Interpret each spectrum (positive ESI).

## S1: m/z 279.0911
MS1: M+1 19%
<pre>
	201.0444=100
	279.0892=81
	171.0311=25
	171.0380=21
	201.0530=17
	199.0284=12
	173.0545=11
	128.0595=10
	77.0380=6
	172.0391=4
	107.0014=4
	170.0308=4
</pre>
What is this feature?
Likely Triphenylphosphine oxide, O=P(c1ccccc1)(c1ccccc1)c1ccccc1 (C18H15OP, [M+H]+). Likely class: Benzene and substituted derivatives. A better scan would help confirm this. Confidence 0.78. Elutes at 155 s. Energy setting: 15.
Peak assignments: 279.0892: precursor | 201.0444: C12H10OP+ (piece *P(=O)(c1ccccc1)c1ccccc1) | 199.0284: C12H8OP+ (loss of C6H8)
Ranked candidates for C18H15OP [M+H]+: 0.78 Triphenylphosphine oxide, O=P(c1ccccc1)(c1ccccc1)c1ccccc1 | 0.22 other

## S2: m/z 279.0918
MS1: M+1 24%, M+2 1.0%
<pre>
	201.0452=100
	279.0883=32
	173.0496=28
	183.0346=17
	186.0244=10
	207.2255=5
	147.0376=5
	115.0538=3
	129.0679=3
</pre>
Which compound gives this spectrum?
Tentatively Triphenylphosphine oxide, O=P(c1ccccc1)(c1ccccc1)c1ccccc1 (C18H15OP, [M+H]+). Likely class: Benzene and substituted derivatives. Confidence 0.69. Elutes at 165 s. Energy setting: 15.
Peak assignments: 201.0452: C12H10OP+ (loss of C6H6)
Ranked candidates for C18H15OP [M+H]+: 0.69 Triphenylphosphine oxide, O=P(c1ccccc1)(c1ccccc1)c1ccccc1 | 0.31 other

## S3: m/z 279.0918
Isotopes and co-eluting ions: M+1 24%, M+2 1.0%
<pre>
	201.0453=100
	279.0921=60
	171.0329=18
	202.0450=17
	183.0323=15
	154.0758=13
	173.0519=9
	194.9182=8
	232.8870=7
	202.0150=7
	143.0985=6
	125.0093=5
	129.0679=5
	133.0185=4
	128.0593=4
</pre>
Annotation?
C18H16OP+; most likely C18H15OP as [M+H]+. No structure assigned. Likely class: Benzene and substituted derivatives. A better scan would help confirm this. Confidence 0.93. Elutes at 166 s. Energy setting: 15.
Peak assignments: 279.0921: precursor | 201.0453: C12H10OP+ (loss of C6H6)
Ranked candidates for C18H15OP [M+H]+: 0.10 Triphenylphosphine oxide, O=P(c1ccccc1)(c1ccccc1)c1ccccc1 | 0.90 other

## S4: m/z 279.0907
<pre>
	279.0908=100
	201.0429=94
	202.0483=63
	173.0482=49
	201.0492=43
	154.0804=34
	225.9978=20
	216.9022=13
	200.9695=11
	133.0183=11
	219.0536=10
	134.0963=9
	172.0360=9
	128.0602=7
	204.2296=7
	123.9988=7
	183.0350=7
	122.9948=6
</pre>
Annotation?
Tentatively Triphenylphosphine oxide, O=P(c1ccccc1)(c1ccccc1)c1ccccc1 (C18H15OP, [M+H]+). Much of the strong signal is not assigned to this ion. Elutes at 176 s. Energy setting: 15.

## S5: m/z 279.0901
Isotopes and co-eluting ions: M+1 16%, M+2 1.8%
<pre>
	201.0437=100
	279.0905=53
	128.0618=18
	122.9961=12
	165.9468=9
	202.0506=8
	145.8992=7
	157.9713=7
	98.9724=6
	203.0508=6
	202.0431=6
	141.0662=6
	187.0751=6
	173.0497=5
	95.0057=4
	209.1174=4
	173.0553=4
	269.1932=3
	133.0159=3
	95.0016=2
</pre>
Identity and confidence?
Tentatively Triphenylphosphine oxide, O=P(c1ccccc1)(c1ccccc1)c1ccccc1 (C18H15OP, [M+H]+). Likely class: Benzene and substituted derivatives. A better scan would help confirm this. Confidence 0.58. Elutes at 186 s. Energy setting: 15.
Peak assignments: 279.0905: precursor | 201.0437: C12H10OP+ (loss of C6H6)
Ranked candidates for C18H15OP [M+H]+: 0.58 Triphenylphosphine oxide, O=P(c1ccccc1)(c1ccccc1)c1ccccc1 | 0.42 other

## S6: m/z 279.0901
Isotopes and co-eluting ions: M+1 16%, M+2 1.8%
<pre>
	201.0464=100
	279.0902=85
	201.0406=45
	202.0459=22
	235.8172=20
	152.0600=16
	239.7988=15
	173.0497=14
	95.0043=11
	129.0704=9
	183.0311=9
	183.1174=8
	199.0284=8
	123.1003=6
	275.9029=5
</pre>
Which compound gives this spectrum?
C18H16OP+; most likely C18H15OP as [M+H]+. No structure assigned. Likely class: Benzene and substituted derivatives. A better scan would help confirm this. Confidence 0.93. Elutes at 186 s. Energy setting: 15.
Peak assignments: 279.0902: precursor | 201.0464: C12H10OP+ (loss of C6H6) | 199.0284: C12H8OP+ (loss of C6H8)
Ranked candidates for C18H15OP [M+H]+: 0.10 Triphenylphosphine oxide, O=P(c1ccccc1)(c1ccccc1)c1ccccc1 | 0.90 other

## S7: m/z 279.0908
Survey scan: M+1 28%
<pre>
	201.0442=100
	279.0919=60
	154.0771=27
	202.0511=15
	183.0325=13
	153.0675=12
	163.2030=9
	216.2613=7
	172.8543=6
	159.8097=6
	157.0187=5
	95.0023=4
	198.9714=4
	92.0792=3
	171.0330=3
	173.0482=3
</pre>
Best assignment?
Tentatively Triphenylphosphine oxide, O=P(c1ccccc1)(c1ccccc1)c1ccccc1 (C18H15OP, [M+H]+). Likely class: Benzene and substituted derivatives. Confidence 0.69. Elutes at 196 s. Energy setting: 15.
Peak assignments: 279.0919: precursor | 201.0442: C12H10OP+ (loss of C6H6)
Ranked candidates for C18H15OP [M+H]+: 0.69 Triphenylphosphine oxide, O=P(c1ccccc1)(c1ccccc1)c1ccccc1 | 0.31 other

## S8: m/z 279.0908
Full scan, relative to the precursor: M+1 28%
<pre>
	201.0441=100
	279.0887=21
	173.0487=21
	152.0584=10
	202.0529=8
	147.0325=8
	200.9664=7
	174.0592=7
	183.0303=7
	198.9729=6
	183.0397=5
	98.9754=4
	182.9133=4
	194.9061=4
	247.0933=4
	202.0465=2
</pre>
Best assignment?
Tentatively Triphenylphosphine oxide, O=P(c1ccccc1)(c1ccccc1)c1ccccc1 (C18H15OP, [M+H]+). Likely class: Benzene and substituted derivatives. A better scan would help confirm this. Confidence 0.67. Elutes at 196 s. Energy setting: 15.
Peak assignments: 201.0441: C12H10OP+ (loss of C6H6)
Ranked candidates for C18H15OP [M+H]+: 0.67 Triphenylphosphine oxide, O=P(c1ccccc1)(c1ccccc1)c1ccccc1 | 0.33 other

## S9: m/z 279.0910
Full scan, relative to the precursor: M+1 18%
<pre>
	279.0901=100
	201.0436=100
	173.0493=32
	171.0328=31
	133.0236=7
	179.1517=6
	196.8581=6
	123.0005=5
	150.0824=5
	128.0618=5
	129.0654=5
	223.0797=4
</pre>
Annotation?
Likely Triphenylphosphine oxide, O=P(c1ccccc1)(c1ccccc1)c1ccccc1 (C18H15OP, [M+H]+). Likely class: Benzene and substituted derivatives. Confidence 0.72. Elutes at 208 s. Energy setting: 15.
Peak assignments: 279.0901: precursor | 201.0436: C12H10OP+ (piece *P(=O)(c1ccccc1)c1ccccc1) | 123.0005: C6H4OP+
Ranked candidates for C18H15OP [M+H]+: 0.72 Triphenylphosphine oxide, O=P(c1ccccc1)(c1ccccc1)c1ccccc1 | 0.28 other

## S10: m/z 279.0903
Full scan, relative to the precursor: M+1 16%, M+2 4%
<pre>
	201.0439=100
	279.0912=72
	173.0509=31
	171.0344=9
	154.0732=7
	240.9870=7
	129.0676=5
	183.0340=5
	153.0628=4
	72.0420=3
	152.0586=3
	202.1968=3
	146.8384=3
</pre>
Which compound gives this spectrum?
Likely Triphenylphosphine oxide, O=P(c1ccccc1)(c1ccccc1)c1ccccc1 (C18H15OP, [M+H]+). Likely class: Benzene and substituted derivatives. Confidence 0.72. Elutes at 218 s. Energy setting: 15.
Peak assignments: 279.0912: precursor | 201.0439: C12H10OP+ (piece *P(=O)(c1ccccc1)c1ccccc1)
Ranked candidates for C18H15OP [M+H]+: 0.72 Triphenylphosphine oxide, O=P(c1ccccc1)(c1ccccc1)c1ccccc1 | 0.28 other

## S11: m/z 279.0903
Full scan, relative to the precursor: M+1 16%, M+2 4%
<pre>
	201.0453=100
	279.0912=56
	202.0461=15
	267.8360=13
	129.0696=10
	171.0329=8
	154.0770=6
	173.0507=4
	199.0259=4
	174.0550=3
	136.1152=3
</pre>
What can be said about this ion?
Likely Triphenylphosphine oxide, O=P(c1ccccc1)(c1ccccc1)c1ccccc1 (C18H15OP, [M+H]+). Likely class: Benzene and substituted derivatives. Confidence 0.73. Elutes at 219 s. Energy setting: 15.
Peak assignments: 279.0912: precursor | 201.0453: C12H10OP+ (piece *P(=O)(c1ccccc1)c1ccccc1)
Ranked candidates for C18H15OP [M+H]+: 0.73 Triphenylphosphine oxide, O=P(c1ccccc1)(c1ccccc1)c1ccccc1 | 0.27 other

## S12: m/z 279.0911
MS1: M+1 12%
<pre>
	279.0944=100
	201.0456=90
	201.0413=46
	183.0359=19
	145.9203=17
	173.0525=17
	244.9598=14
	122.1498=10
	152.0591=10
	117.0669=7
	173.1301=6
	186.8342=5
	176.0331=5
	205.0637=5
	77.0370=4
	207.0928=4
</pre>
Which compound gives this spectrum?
[M+H]+ of C18H15OP; a weak lead is Triphenylphosphine oxide, O=P(c1ccccc1)(c1ccccc1)c1ccccc1 or something close to it. Likely class: Benzene and substituted derivatives. Confidence 0.58. Elutes at 229 s. Energy setting: 15.
Peak assignments: 279.0944: precursor | 201.0456: C12H10OP+ (loss of C6H6)
Ranked candidates for C18H15OP [M+H]+: 0.45 Triphenylphosphine oxide, O=P(c1ccccc1)(c1ccccc1)c1ccccc1 | 0.55 other

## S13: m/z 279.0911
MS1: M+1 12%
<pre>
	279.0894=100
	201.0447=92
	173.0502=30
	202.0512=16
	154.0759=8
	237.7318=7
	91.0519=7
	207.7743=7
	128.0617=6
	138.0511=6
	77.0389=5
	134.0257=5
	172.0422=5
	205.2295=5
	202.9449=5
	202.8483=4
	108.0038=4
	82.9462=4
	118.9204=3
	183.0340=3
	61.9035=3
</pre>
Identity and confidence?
Tentatively Triphenylphosphine oxide, O=P(c1ccccc1)(c1ccccc1)c1ccccc1 (C18H15OP, [M+H]+). Likely class: Benzene and substituted derivatives. Confidence 0.68. Elutes at 229 s. Energy setting: 15.
Peak assignments: 279.0894: precursor | 201.0447: C12H10OP+ (loss of C6H6)
Ranked candidates for C18H15OP [M+H]+: 0.68 Triphenylphosphine oxide, O=P(c1ccccc1)(c1ccccc1)c1ccccc1 | 0.32 other

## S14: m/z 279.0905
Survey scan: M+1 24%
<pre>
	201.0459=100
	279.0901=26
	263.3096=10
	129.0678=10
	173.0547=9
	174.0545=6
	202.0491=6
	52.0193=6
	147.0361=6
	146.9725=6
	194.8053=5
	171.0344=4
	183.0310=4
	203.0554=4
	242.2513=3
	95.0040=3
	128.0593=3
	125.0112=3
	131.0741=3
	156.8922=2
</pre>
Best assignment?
Tentatively Triphenylphosphine oxide, O=P(c1ccccc1)(c1ccccc1)c1ccccc1 (C18H15OP, [M+H]+). Likely class: Benzene and substituted derivatives. Confidence 0.50. Elutes at 239 s. Energy setting: 15.
Peak assignments: 279.0901: precursor | 201.0459: C12H10OP+ (loss of C6H6)
Ranked candidates for C18H15OP [M+H]+: 0.50 Triphenylphosphine oxide, O=P(c1ccccc1)(c1ccccc1)c1ccccc1 | 0.50 other

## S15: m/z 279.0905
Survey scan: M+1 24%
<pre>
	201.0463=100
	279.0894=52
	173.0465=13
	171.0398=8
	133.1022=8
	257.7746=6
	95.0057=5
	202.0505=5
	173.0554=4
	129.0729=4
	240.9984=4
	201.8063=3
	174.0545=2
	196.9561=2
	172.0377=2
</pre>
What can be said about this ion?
Likely Triphenylphosphine oxide, O=P(c1ccccc1)(c1ccccc1)c1ccccc1 (C18H15OP, [M+H]+). Likely class: Benzene and substituted derivatives. Confidence 0.71. Elutes at 239 s. Energy setting: 15.
Peak assignments: 279.0894: precursor | 201.0463: C12H10OP+ (piece *P(=O)(c1ccccc1)c1ccccc1)
Ranked candidates for C18H15OP [M+H]+: 0.71 Triphenylphosphine oxide, O=P(c1ccccc1)(c1ccccc1)c1ccccc1 | 0.29 other

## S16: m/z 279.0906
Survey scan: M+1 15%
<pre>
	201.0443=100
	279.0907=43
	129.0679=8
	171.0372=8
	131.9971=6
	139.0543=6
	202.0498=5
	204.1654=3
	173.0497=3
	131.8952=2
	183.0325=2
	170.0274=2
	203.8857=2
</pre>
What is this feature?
Likely Triphenylphosphine oxide, O=P(c1ccccc1)(c1ccccc1)c1ccccc1 (C18H15OP, [M+H]+). Likely class: Benzene and substituted derivatives. Confidence 0.72. Elutes at 249 s. Energy setting: 15.
Peak assignments: 279.0907: precursor | 201.0443: C12H10OP+ (piece *P(=O)(c1ccccc1)c1ccccc1)
Ranked candidates for C18H15OP [M+H]+: 0.72 Triphenylphosphine oxide, O=P(c1ccccc1)(c1ccccc1)c1ccccc1 | 0.28 other

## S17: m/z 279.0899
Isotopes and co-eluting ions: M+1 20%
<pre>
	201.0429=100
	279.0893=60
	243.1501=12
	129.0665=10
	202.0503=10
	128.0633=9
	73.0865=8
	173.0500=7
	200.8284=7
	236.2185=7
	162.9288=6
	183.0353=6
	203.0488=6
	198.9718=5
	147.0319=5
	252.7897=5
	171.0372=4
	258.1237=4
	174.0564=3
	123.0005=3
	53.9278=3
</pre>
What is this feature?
Composition C18H16OP+; not identified further. A better scan would help confirm this. Much of the strong signal is not assigned to this ion. Elutes at 260 s. Energy setting: 15.

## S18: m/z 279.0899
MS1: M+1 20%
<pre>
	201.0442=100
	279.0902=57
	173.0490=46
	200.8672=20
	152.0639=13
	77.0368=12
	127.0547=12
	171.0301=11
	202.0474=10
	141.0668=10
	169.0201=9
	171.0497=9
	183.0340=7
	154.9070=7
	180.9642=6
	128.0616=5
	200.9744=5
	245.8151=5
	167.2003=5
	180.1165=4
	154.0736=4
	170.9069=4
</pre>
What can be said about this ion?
Tentatively Triphenylphosphine oxide, O=P(c1ccccc1)(c1ccccc1)c1ccccc1 (C18H15OP, [M+H]+). Likely class: Benzene and substituted derivatives. Confidence 0.64. Elutes at 260 s. Energy setting: 15.
Peak assignments: 279.0902: precursor | 201.0442: C12H10OP+ (loss of C6H6)
Ranked candidates for C18H15OP [M+H]+: 0.64 Triphenylphosphine oxide, O=P(c1ccccc1)(c1ccccc1)c1ccccc1 | 0.36 other

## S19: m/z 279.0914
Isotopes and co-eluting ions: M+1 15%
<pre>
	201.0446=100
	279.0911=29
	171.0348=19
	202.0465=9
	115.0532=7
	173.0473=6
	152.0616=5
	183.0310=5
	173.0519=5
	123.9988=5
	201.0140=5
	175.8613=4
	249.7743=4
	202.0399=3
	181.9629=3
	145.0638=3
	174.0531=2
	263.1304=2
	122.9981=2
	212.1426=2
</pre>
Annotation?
Likely Triphenylphosphine oxide, O=P(c1ccccc1)(c1ccccc1)c1ccccc1 (C18H15OP, [M+H]+). Likely class: Benzene and substituted derivatives. Confidence 0.72. Elutes at 271 s. Energy setting: 15.
Peak assignments: 279.0911: precursor | 201.0446: C12H10OP+ (piece *P(=O)(c1ccccc1)c1ccccc1)
Ranked candidates for C18H15OP [M+H]+: 0.72 Triphenylphosphine oxide, O=P(c1ccccc1)(c1ccccc1)c1ccccc1 | 0.28 other

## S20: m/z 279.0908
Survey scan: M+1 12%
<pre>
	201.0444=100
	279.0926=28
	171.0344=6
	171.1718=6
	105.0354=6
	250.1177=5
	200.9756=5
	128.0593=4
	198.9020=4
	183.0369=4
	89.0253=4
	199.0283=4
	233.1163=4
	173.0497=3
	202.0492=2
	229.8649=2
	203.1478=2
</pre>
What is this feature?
Tentatively Triphenylphosphine oxide, O=P(c1ccccc1)(c1ccccc1)c1ccccc1 (C18H15OP, [M+H]+). Confidence 0.50. Elutes at 282 s. Energy setting: 15.
Peak assignments: 279.0926: precursor | 201.0444: C12H10OP+ (loss of C6H6)
Ranked candidates for C18H15OP [M+H]+: 0.50 Triphenylphosphine oxide, O=P(c1ccccc1)(c1ccccc1)c1ccccc1 | 0.50 other

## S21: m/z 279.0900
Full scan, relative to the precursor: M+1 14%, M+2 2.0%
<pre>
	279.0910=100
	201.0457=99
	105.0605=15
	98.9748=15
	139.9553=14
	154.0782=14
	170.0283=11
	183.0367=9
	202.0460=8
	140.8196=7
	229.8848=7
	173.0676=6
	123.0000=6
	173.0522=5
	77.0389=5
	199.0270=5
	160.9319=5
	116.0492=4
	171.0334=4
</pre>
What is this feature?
Tentatively Triphenylphosphine oxide, O=P(c1ccccc1)(c1ccccc1)c1ccccc1 (C18H15OP, [M+H]+). Likely class: Benzene and substituted derivatives. Confidence 0.64. Elutes at 292 s. Energy setting: 15.
Peak assignments: 279.0910: precursor | 201.0457: C12H10OP+ (loss of C6H6) | 123.0000: C6H4OP+
Ranked candidates for C18H15OP [M+H]+: 0.64 Triphenylphosphine oxide, O=P(c1ccccc1)(c1ccccc1)c1ccccc1 | 0.36 other

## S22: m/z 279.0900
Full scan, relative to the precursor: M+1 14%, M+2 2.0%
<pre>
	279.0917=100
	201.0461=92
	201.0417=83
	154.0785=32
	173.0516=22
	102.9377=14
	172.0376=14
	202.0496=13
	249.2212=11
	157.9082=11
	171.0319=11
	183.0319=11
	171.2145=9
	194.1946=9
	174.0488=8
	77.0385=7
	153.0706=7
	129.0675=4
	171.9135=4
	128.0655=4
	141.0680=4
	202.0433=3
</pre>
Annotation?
Composition C18H16OP+; not identified further. A better scan would help confirm this. Elutes at 292 s. Energy setting: 15.

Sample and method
Acquired on: Waters SYNAPT G2-S
